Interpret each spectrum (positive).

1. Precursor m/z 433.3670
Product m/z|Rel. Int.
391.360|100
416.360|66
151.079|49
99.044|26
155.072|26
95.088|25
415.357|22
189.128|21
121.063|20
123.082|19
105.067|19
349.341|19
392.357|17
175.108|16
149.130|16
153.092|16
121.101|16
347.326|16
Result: Best ion formula, uncertain: C28H49O3+. Much of the strong signal is not assigned to this ion. RT 538 s.

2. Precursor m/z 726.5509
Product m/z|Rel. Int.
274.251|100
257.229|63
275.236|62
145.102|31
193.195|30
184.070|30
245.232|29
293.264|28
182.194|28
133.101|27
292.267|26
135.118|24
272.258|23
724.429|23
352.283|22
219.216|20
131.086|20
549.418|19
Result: Small ions: 145.102 C11H13+, 135.118 C10H15+, 133.101 C10H13+, 131.086 C10H11+. RT 478 s.

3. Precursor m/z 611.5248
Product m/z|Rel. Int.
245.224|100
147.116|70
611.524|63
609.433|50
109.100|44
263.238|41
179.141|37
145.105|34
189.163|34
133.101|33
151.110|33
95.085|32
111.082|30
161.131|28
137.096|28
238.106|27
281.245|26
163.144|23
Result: Small ions: 133.101 C10H13+, 95.085 C7H11+. RT 518 s.

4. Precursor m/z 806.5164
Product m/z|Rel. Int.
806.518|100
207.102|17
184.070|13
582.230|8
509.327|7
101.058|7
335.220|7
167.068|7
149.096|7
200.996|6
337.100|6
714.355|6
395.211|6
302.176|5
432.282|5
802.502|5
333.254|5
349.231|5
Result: Unassigned. RT 373 s.

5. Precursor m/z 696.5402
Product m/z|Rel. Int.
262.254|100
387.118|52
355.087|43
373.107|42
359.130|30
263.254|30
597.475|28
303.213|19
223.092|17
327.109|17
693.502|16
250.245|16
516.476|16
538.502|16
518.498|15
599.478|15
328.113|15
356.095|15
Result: Best ion formula, uncertain: C40H74NO8+. RT 521 s.

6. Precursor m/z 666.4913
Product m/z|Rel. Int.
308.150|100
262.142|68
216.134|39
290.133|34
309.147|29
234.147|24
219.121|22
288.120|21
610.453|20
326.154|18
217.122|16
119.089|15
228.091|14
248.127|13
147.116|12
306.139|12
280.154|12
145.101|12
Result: Formula candidates: C36H69NNaO8+, score 0.11. RT 532 s.

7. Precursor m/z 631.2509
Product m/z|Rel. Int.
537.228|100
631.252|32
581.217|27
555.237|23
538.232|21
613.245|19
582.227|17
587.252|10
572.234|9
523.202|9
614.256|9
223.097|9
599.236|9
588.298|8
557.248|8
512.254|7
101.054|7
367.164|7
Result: Losses from the precursor: H2O to 613.245. RT 447 s.

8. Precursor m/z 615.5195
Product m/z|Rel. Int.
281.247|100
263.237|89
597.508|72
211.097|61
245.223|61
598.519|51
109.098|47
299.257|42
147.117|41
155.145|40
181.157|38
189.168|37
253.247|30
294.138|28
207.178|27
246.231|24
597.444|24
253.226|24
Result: Best ion formula, uncertain: C36H71O7+. RT 484 s.

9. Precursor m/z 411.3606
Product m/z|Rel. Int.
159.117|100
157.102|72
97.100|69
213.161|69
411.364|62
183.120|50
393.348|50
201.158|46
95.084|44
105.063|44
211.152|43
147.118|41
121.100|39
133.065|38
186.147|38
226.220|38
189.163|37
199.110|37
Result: Best ion formula, uncertain: C29H47O+. Much of the strong signal is not assigned to this ion. RT 516 s.

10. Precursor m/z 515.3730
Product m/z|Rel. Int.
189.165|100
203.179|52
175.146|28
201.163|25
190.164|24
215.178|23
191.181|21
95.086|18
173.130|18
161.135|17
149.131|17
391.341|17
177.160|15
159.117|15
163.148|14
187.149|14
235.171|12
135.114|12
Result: Small ions: 159.117 C12H15+, 95.086 C7H11+. RT 433 s.

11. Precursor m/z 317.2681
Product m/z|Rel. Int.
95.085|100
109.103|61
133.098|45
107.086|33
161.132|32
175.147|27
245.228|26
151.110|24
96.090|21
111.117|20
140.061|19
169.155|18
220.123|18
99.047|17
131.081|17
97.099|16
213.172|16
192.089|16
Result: The ion is C18H37O4+. Much of the strong signal is not assigned to this ion. RT 348 s.

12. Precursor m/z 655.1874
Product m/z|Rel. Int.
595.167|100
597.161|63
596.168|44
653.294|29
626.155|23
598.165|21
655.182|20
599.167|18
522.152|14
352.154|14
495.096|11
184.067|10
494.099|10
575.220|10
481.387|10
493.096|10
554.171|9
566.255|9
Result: Losses from the precursor: C2H4O2 to 595.167, HPO3 to 575.220. RT 404 s.

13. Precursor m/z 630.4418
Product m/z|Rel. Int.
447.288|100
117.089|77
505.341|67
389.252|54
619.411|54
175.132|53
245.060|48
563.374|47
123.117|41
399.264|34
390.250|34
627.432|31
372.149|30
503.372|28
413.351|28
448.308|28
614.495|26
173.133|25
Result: Small ions: 173.133 C13H17+, 123.117 C9H15+. RT 474 s.

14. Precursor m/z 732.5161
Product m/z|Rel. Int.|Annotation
573.487|100|C37H65O4+
574.491|36|
313.276|10|
575.503|7|C37H67O4+
239.234|7|
121.100|5|
149.132|5|C11H17+
304.263|5|C20H34NO+
109.100|4|
Result: Best ion formula, uncertain: C39H75NO9P+. Confidence 0.61. RT 495 s.

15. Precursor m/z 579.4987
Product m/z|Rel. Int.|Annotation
281.248|100|C18H33O2+
263.238|61|C18H31O+
245.226|60|C18H29+
579.493|48|precursor
109.098|47|
193.160|43|C13H21O+
161.130|32|
179.143|32|C12H19O+
195.173|29|C13H23O+
95.086|29|C7H11+
149.130|26|
299.257|24|C18H35O3+
175.143|24|
151.143|21|
137.097|20|C9H13O+
253.253|20|C17H33O+
123.115|19|
141.132|19|
Result: Likely formula C36H66O5 ([M+H]+, ion C36H67O5+). Likely class: Fatty Acyls. Confidence 0.74. RT 540 s.
Possible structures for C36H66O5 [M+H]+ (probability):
- CCCCCCC(O)CC=CCCCCCCCC(=O)OC(CC=CCCCCCCCC(=O)O)CCCCCC: 0.19
- CCCCCCC(CC=CCCCCCCCC(=O)O)OC(CC=CCCCCCCCC(=O)O)CCCCCC: 0.11
- CCCCCC=CCC(CCCCCCCCC(=O)O)OC(CC=CCCCCC)CCCCCCCCC(=O)O: 0.09
- CCCCCC=CCCC(CCCCCCCC(=O)O)OC(CCC=CCCCCC)CCCCCCCC(=O)O: 0.06
- 10-[(Z)-10-hydroxyoctadec-12-enoyl]oxyoctadec-12-enoic acid, CCCCCC=CCC(O)CCCCCCCCC(=O)OC(CC=CCCCCC)CCCCCCCCC(=O)O: 0.05
- other: 0.50

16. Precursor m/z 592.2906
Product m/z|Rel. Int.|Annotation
532.271|100|C33H34N5O2+ (C2H4O2 lost)
533.273|42|
592.293|42|precursor
560.264|25|C34H34N5O3+ (CH4O lost)
561.266|12|
184.072|7|C7H10N3O3+
340.207|5|C25H26N+
515.250|5|
487.268|5|C29H35N4O3+
534.328|5|
461.221|4|
504.279|4|C32H34N5O+ (C3H4O3 lost)
535.342|4|
Result: Best ion formula, uncertain: C35H38N5O4+. Confidence 0.74. RT 435 s.

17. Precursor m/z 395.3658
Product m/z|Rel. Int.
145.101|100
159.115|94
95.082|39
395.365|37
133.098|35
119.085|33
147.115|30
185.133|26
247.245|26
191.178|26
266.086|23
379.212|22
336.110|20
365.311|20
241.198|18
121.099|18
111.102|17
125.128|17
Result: Best ion formula, uncertain: C29H47+. This scan alone may not settle the call. Much of the strong signal is not assigned to this ion. RT 430 s.

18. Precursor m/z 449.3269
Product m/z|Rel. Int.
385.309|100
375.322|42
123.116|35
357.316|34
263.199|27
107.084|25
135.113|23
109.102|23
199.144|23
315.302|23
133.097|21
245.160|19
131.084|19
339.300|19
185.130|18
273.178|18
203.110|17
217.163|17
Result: Best ion formula, uncertain: C27H45O5+. Much of the strong signal is not assigned to this ion. RT 406 s.

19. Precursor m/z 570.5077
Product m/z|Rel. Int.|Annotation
280.263|100|C18H34NO+
262.248|36|
552.488|27|
252.271|17|C17H34N+
299.283|15|
263.238|14|C18H31O+
298.273|13|C18H36NO2+
344.270|12|
281.268|12|
534.482|12|
264.239|12|
553.483|11|C34H65O5+ (NH3 lost)
109.100|11|C8H13+
316.282|11|
534.466|10|C34H62O4+•
245.222|10|
535.496|9|
161.132|9|C12H17+
Result: A weak lead: Cer 34:1;O4, C34H67NO5, [M+H]+. Confidence 0.57. RT 538 s.

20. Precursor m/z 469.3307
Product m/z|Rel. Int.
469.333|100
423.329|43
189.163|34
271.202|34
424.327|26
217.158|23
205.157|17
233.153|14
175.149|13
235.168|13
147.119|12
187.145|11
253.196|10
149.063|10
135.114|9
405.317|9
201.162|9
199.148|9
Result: The ion is C30H45O4+. This scan alone may not settle the call. RT 390 s.

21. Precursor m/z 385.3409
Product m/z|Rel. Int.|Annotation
268.299|100|C18H38N+
310.311|67|C20H40NO+ (C2H5NO2 lost)
292.296|35|
385.341|33|precursor
311.311|31|
293.283|18|C20H37O+ (C2H8N2O2 lost)
269.302|15|
97.098|14|
135.116|13|C10H15+
96.080|10|C6H10N+
97.064|10|C6H9O+
325.298|10|
107.084|9|
171.150|9|C9H19N2O+
111.113|8|
98.055|7|
240.266|6|
282.326|6|
Result: Best ion formula, uncertain: C22H45N2O3+. This scan alone may not settle the call. Confidence 0.73. RT 395 s.

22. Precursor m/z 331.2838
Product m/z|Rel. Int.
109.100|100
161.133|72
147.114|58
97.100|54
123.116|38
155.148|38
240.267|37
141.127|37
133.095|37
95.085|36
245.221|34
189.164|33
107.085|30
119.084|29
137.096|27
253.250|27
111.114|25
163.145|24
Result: Best ion formula, uncertain: C19H39O4+. Much of the strong signal is not assigned to this ion. RT 395 s.

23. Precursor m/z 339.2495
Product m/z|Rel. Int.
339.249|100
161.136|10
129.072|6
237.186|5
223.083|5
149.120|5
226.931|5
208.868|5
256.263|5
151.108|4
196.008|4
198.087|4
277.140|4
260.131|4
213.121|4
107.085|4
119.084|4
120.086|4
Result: The ion is C18H36NaO4+. Another ion of the same compound would help confirm this. RT 346 s.

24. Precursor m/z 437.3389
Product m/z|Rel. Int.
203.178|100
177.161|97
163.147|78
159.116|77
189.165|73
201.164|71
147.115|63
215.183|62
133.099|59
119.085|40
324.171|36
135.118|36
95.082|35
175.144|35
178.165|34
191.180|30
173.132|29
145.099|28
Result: The ion is C30H45O2+. Much of the strong signal is not assigned to this ion. RT 451 s.

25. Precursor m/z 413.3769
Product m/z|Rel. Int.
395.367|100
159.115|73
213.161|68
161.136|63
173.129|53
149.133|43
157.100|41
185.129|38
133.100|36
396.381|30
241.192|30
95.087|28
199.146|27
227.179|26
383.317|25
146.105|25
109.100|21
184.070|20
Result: The ion is C29H49O+. Much of the strong signal is not assigned to this ion. RT 481 s.

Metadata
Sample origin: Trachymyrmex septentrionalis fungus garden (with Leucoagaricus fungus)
Instrument: maXis
Extract: dichloromethane-methanol 2:1
Latitude and longitude as deposited: 34.58 N, 78.45 W
Health: healthy
Setting: North Carolina (colony collection site)
Method: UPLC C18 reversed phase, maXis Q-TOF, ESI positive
Material: fungus garden
Study: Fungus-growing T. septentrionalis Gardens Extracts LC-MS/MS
Tags: Trachymyrmex septentrionalis
